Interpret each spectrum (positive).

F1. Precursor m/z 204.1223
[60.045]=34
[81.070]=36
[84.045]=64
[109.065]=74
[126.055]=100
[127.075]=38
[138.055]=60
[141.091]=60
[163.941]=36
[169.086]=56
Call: Precursor loses H2O + NH3 to 169.086. Ion formula probably C9H18NO4+. RT = 47 s

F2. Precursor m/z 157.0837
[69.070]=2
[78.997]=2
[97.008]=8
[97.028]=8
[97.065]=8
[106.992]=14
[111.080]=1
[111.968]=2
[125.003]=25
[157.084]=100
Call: Assigned ions: 97.065 C6H9O+, 69.070 C5H9+. Ion formula probably C6H14NaO3+. RT = 42 s

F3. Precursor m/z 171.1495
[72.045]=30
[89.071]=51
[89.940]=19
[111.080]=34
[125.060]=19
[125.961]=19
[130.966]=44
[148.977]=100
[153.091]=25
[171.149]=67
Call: Fragment formulas: 111.080 C7H11O+, 89.071 C3H9N2O+. Ion formula probably C9H19N2O+. Some main peaks are unassigned, so the spectrum may be mixed. RT = 42 s

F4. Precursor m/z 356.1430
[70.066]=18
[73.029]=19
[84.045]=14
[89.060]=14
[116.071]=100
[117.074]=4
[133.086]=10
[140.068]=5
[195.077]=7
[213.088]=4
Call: Ion formula probably C15H22N3O7+. This ion alone may not settle the call. RT = 52 s

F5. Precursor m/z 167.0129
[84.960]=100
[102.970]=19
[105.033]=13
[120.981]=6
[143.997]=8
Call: Reads as inorganic or metal-containing ion. RT = 46 s

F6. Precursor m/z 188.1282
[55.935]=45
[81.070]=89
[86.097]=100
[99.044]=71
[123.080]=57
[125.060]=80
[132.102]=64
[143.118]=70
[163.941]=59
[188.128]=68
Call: Ion C9H18NO3+, likely [M+H]+ of C9H17NO3; structure open. RT = 38 s.
Candidates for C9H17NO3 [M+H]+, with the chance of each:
4-methyl-2-(propanoylamino)pentanoic acid, CCC(=O)NC(CC(C)C)C(=O)O: 23%
none of these: 77%

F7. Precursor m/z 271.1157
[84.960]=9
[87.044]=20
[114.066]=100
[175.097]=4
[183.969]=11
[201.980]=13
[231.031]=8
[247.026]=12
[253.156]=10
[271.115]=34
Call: Ion formula C11H20NaO6+; adduct and structure open. This scan alone may not settle the call. RT = 43 s

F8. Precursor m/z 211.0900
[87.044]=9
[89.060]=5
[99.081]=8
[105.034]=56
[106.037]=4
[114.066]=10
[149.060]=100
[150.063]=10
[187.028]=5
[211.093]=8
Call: No annotation. RT = 45 s

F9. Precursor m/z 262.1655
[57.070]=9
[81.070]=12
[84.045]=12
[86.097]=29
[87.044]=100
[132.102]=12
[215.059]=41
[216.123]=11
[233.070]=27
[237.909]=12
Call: Precursor loses C2H6O to 216.123. Peaks explained: 216.123 C10H18NO4+, 132.102 C6H14NO2+, 87.044 C4H7O2+, 86.097 C5H12N+, 84.045 C4H6NO+, 81.070 C6H9+. Ion formula probably C12H24NO5+. RT = 43 s

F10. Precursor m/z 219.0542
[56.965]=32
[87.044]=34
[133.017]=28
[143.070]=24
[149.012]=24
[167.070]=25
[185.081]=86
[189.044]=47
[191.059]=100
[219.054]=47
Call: Likely calcium adduct ion: CaC7H15O5+. This scan alone may not settle the call. RT = 42 s

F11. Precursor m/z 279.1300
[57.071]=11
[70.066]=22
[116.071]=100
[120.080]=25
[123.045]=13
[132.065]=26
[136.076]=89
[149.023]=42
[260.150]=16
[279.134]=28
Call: Fragments with one fitting formula: 132.065 C5H10NO3+, 120.080 C8H10N+, 116.071 C5H10NO2+, 70.066 C4H8N+, 57.071 C4H9+. Often a marker: 120.080 (phenylalanine immonium), 70.066 (proline immonium); isomers are possible. RT = 41 s

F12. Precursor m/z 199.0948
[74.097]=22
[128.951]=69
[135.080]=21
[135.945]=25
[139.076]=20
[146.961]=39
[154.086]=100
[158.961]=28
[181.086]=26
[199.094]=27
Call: Ion formula C10H15O4+; adduct and structure open. This scan alone may not settle the call. Some main peaks are unassigned, so the spectrum may be mixed. RT = 41 s

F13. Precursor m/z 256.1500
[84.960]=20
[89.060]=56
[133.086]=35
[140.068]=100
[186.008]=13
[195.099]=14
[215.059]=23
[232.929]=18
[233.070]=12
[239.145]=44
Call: Fragments with one fitting formula: 89.060 C4H9O2+. Often a marker: 89.060 (polyethylene glycol unit); isomers are possible. RT = 47 s

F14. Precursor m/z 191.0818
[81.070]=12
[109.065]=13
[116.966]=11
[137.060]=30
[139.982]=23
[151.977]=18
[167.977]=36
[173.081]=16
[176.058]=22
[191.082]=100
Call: Assigned ions: 137.060 C8H9O2+, 109.065 C7H9O+. Ion C10H11N2O2+, likely [M+H]+ of C10H10N2O2; structure open. RT = 46 s

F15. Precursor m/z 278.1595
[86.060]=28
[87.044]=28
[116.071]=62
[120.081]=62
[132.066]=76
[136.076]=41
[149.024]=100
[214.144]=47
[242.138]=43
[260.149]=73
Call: Precursor loses H2O to 260.149, 2 H2O to 242.138, CH2O2 + H2O to 214.144. Assigned ions: 149.024 C8H5O3+, 132.066 C5H10NO3+. Ion C12H24NO6+, likely [M+H]+ of C12H23NO6; structure open. RT = 51 s.
Candidates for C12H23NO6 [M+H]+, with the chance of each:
O=C(O)CCCCCN1CC(O)C(O)C(O)C1CO: 19%
none of these: 81%

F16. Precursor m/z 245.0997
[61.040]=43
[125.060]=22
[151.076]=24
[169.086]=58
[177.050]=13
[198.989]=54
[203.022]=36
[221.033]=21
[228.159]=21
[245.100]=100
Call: Ion formula probably C9H18NaO6+. This scan alone may not settle the call. RT = 53 s

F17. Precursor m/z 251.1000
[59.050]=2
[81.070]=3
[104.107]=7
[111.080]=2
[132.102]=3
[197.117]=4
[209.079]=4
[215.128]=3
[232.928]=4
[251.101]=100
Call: Ion C10H16N2NaO4+, likely [M+Na]+ of C10H16N2O4; structure open. This ion alone may not settle the call. RT = 50 s

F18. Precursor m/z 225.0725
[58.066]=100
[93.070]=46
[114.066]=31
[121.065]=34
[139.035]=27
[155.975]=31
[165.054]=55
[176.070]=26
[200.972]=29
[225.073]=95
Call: Ion formula probably C9H14NaO5+. This scan alone may not settle the call. RT = 43 s

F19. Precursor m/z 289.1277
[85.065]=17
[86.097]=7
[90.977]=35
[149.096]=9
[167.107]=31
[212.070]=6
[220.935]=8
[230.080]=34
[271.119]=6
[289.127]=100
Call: Precursor loses H2O to 271.119. Fragments with one fitting formula: 86.097 C5H12N+. Often a marker: 86.097 (leucine or isoleucine immonium); isomers are possible. RT = 45 s

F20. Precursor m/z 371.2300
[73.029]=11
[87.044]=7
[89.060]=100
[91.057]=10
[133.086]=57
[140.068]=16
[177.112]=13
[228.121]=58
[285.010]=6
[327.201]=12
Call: Likely Octaethylene glycol, OCCOCCOCCOCCOCCOCCOCCOCCO (C16H34O9, [M+H]+). This scan alone may not settle the call. RT = 39 s.
Candidates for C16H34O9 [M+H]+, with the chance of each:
Octaethylene glycol, OCCOCCOCCOCCOCCOCCOCCOCCO: 75%
none of these: 25%

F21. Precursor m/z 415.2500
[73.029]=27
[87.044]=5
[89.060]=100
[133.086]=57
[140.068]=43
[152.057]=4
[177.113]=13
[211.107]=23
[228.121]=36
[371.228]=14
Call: Fragments with one fitting formula: 89.060 C4H9O2+, 73.029 C3H5O2+. Often a marker: 89.060 (polyethylene glycol unit); isomers are possible. RT = 38 s

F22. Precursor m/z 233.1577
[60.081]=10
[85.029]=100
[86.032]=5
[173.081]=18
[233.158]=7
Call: Ion formula C11H22NO4+; adduct and structure open. Class: Fatty Acyls. What was isolated is the M+1 isotope of that ion. RT = 44 s

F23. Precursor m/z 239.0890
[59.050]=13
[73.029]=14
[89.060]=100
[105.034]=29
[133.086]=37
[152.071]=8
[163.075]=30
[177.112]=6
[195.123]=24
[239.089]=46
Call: Ion formula probably C10H16NaO5+. This scan alone may not settle the call. RT = 49 s

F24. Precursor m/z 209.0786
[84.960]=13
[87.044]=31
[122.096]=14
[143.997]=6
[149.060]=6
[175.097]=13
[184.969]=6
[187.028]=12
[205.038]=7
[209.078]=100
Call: Ion formula C9H14NaO4+; adduct and structure open. This ion alone may not settle the call. RT = 50 s

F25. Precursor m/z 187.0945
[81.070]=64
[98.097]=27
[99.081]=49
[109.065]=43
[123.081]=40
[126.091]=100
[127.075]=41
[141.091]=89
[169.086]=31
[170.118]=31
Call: No annotation. RT = 55 s

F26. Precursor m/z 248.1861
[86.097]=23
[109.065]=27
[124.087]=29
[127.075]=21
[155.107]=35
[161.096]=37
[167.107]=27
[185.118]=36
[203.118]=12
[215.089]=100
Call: Ion formula probably C12H26NO4+. RT = 46 s

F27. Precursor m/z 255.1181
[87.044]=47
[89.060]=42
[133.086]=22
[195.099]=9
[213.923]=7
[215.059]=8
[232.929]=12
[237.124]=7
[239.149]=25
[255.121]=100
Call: Ion formula probably C11H20NaO5+. This scan alone may not settle the call. RT = 50 s

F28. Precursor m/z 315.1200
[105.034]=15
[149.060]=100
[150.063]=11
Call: Ion formula probably C18H19O5+. This ion alone may not settle the call. RT = 47 s

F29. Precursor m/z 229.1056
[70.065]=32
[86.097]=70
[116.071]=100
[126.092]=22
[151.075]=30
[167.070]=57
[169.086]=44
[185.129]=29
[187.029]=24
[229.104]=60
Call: Fragments with one fitting formula: 86.097 C5H12N+, 70.065 C4H8N+. Often a marker: 86.097 (leucine or isoleucine immonium), 70.065 (proline immonium); isomers are possible. RT = 47 s

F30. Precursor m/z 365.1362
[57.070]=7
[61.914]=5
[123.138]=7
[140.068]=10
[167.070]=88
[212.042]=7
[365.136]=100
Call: Ion formula probably C20H22NaO5+. This scan alone may not settle the call. RT = 41 s

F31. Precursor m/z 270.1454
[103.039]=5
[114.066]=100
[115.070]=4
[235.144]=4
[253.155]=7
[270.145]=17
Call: Formula candidates: C12H20N3O4+ (score 0.14, explains 63%). RT = 56 s

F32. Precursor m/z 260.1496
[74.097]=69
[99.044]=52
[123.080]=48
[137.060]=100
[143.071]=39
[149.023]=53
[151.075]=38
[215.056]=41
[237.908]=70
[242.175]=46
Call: Ion formula probably C12H22NO5+. RT = 56 s

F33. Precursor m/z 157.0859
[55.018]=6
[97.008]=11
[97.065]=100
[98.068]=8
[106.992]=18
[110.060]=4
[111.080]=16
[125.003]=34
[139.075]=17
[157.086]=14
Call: Precursor loses H2O to 139.075, CH2O2 to 111.080, C2H4O2 to 97.065. Peaks explained: 139.075 C8H11O2+, 97.065 C6H9O+. Ion C8H13O3+, likely [M+H]+ of C8H12O3; structure open. RT = 52 s.
Candidates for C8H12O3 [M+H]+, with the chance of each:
6-(2-oxopropyl)oxan-2-one, CC(=O)CC1CCCC(=O)O1: 14%
5-butanoyloxolan-2-one, CCCC(=O)C1CCC(=O)O1: 8%
3-(3-oxobutyl)oxolan-2-one, CC(=O)CCC1CCOC1=O: 4%
none of these: 74%

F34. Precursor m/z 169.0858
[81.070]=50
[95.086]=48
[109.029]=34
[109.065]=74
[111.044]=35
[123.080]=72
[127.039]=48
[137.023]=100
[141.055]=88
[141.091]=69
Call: Precursor loses CO to 141.091, C2H4 to 141.055, CH2O2 to 123.080, C2H4O2 to 109.065. Main product ions: 141.055 C7H9O3+, 109.065 C7H9O+. Ion C9H13O3+, likely [M+H]+ of C9H12O3; structure open. RT = 50 s.
Candidates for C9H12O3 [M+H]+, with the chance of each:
Epoxyoxophorone, CC1(C)CC(=O)C2OC2(C)C1=O: 5%
8-oxaspiro[4.5]decane-7,9-dione, O=C1CC2(CCCC2)CC(=O)O1: 5%
none of these: 90%

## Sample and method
Species: Homo sapiens
MS platform: Q Exactive
Time: day 4
Material: feces
Method: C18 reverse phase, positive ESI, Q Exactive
Extract: ethanol-water (9:1)
Keywords: SEED, untargeted metabolomics, fecal
